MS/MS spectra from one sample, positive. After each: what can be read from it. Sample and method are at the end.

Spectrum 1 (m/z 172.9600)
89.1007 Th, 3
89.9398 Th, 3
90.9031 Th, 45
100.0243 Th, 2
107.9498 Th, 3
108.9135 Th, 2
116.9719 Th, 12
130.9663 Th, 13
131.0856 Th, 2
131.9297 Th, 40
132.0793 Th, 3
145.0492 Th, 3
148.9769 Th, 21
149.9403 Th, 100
Likely inorganic or metal-containing ion. Estimated probability 0.80. RT = 8.4 min

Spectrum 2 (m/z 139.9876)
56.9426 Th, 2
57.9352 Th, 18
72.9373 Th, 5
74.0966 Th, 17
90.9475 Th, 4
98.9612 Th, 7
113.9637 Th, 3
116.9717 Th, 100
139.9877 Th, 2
Likely inorganic or metal-containing ion. Estimated probability 0.80. RT = 8.4 min

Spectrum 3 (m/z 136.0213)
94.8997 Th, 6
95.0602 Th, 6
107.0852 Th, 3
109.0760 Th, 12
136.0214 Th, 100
Likely inorganic or metal-containing ion. A better scan would help confirm this. Estimated probability 0.78. RT = 8.4 min

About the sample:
Species: Mus musculus
Instrument: Q Exactive
Strain: C57BL/6N
Time: surgery
Method: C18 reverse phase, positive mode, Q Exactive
Sleep: sleep deprivation
Treatment: BBS (control)
Extract: methanol-water (1:1)
Material: stool
Latitude and longitude as deposited: 42.06 N, 87.67 W
Project: ONR Primary - Stool
Accession: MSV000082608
